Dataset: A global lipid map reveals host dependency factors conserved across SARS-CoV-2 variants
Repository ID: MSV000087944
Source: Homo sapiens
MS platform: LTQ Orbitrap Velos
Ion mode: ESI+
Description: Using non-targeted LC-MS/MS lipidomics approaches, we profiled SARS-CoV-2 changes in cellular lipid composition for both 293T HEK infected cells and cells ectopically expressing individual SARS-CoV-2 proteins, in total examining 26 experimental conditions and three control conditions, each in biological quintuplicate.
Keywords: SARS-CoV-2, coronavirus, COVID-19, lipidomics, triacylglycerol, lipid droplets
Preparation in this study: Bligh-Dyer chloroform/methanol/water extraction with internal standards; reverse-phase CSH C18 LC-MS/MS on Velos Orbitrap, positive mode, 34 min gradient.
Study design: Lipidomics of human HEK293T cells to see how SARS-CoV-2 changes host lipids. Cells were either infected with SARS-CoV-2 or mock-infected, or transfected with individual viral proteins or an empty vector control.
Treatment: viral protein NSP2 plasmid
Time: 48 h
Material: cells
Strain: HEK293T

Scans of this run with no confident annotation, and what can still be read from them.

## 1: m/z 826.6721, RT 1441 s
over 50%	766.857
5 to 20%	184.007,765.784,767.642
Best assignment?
Ion formula probably C48H93NO7P+. A better scan would help confirm this. Some main peaks are unassigned, so the spectrum may be mixed.

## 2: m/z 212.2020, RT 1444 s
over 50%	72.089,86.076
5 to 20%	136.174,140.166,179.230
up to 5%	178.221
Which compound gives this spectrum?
Ion formula probably C13H26NO+. Some main peaks are unassigned, so the spectrum may be mixed.

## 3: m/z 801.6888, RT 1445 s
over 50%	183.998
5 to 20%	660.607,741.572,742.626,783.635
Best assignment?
Ion formula probably C46H94N2O6P+. A better scan would help confirm this. Some main peaks are unassigned, so the spectrum may be mixed.

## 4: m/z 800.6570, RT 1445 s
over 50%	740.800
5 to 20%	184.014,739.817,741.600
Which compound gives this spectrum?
Ion formula probably C46H91NO7P+. A better scan would help confirm this. Some main peaks are unassigned, so the spectrum may be mixed.

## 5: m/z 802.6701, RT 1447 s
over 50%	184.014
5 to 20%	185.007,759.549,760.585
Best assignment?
Ion formula C46H93NO7P+; adduct and structure open. Likely class: Glycerophospholipids. A better scan would help confirm this. Confidence 0.95.

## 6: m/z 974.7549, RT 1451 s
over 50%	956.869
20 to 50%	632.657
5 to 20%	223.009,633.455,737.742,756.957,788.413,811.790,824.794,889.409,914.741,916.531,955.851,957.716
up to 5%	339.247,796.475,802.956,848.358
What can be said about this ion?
Ion formula probably C54H104NO13+. A better scan would help confirm this. Some main peaks are unassigned, so the spectrum may be mixed.

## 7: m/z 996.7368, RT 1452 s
over 50%	834.755 [C50H101NNaO6+ loss of C4H2O7],937.727
20 to 50%	835.765,936.754
5 to 20%	365.091
What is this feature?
Ion formula probably C54H103NNaO13+. A better scan would help confirm this. Confidence 0.72.

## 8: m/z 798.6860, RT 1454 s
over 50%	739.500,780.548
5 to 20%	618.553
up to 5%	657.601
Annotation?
Ion formula probably C47H92NO8+. A better scan would help confirm this. Some main peaks are unassigned, so the spectrum may be mixed.

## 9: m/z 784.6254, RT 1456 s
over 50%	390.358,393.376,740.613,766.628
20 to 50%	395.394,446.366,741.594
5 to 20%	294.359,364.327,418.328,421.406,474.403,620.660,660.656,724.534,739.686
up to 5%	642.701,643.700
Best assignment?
Ion formula C45H87NO7P+; adduct and structure open. A better scan would help confirm this.

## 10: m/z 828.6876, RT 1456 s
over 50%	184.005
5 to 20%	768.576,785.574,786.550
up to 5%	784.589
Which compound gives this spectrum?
Ion formula probably C48H95NO7P+. A better scan would help confirm this.

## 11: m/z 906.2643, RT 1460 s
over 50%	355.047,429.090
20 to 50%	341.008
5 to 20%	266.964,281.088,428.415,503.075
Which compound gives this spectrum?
Likely siloxane background ion. A better scan would help confirm this. Confidence 0.93.

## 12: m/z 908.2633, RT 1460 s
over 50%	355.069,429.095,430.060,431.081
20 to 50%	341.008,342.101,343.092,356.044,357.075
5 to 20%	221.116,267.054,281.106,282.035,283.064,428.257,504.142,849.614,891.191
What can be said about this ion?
Likely siloxane background ion. A better scan would help confirm this. Confidence 0.93.

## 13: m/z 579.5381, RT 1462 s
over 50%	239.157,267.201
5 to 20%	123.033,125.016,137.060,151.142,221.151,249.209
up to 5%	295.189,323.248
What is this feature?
Ion formula C37H71O4+; adduct and structure open. A better scan would help confirm this. Some main peaks are unassigned, so the spectrum may be mixed.

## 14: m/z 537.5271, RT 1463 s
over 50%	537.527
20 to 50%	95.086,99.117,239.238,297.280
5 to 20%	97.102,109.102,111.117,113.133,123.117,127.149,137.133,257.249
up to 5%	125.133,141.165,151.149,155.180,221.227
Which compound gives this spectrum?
Formula candidates: C35H69O3+ (92% of fragment height). If right, neutral C35H68O3, [M+H]+. Under C35H69O3+: fragments: 297.280 C19H37O2+, 257.249 C16H33O2+, 239.238 C16H31O+, 221.227 C16H29+, 155.180 C11H23+, 151.149 C11H19+, 141.165 C10H21+, 137.133 C10H17+, 127.149 C9H19+, 125.133 C9H17+, 123.117 C9H15+, 113.133 C8H17+, 111.117 C8H15+, 109.102 C8H13+, 99.117 C7H15+, 97.102 C7H13+, 95.086 C7H11+. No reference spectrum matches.

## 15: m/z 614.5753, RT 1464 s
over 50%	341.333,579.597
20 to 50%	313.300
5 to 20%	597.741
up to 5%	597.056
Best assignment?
Ion formula probably C37H76NO5+. A better scan would help confirm this. Some main peaks are unassigned, so the spectrum may be mixed.

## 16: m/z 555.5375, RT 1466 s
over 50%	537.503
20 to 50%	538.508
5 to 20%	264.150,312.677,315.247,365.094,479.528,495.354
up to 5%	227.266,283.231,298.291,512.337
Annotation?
Ion formula probably C35H71O4+. Another ion of the same compound would help confirm this. Some main peaks are unassigned, so the spectrum may be mixed.

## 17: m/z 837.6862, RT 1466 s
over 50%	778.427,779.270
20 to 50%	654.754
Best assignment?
Ion formula C47H95N2NaO6P+; adduct and structure open. A better scan would help confirm this. Some main peaks are unassigned, so the spectrum may be mixed.

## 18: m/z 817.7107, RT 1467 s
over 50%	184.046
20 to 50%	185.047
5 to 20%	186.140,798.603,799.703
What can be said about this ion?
Ion formula probably C55H93O4+. Some main peaks are unassigned, so the spectrum may be mixed.

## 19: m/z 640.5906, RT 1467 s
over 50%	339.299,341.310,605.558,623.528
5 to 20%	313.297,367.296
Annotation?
Ion formula C39H78NO5+; adduct and structure open. A better scan would help confirm this.

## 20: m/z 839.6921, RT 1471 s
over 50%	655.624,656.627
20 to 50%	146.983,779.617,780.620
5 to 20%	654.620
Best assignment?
Ion formula probably C47H95N2NaO6P+. What was isolated is the M+2 isotope of that ion. Confidence 0.51.

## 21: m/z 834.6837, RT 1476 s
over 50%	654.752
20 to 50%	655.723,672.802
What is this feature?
Ion formula C48H93NNaO8+; adduct and structure open. Another ion of the same compound would help confirm this.

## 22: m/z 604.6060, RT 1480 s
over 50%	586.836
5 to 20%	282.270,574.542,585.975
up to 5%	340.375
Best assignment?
Ion formula C40H78NO2+; adduct and structure open. A better scan would help confirm this. Some main peaks are unassigned, so the spectrum may be mixed.

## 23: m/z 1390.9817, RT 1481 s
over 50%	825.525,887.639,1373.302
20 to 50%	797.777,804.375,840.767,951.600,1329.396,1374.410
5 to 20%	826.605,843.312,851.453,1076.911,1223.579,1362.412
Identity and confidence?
Ion formula probably C75H142NO17P2+. A better scan would help confirm this.

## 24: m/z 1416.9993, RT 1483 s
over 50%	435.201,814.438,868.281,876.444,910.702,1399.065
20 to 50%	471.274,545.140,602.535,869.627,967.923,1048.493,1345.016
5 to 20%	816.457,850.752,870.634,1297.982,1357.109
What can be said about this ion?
Ion formula probably C77H144NO17P2+. A better scan would help confirm this.

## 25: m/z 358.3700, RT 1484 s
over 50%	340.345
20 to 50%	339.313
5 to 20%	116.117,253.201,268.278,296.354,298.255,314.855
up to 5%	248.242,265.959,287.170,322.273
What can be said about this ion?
Ion formula probably C22H48NO2+.
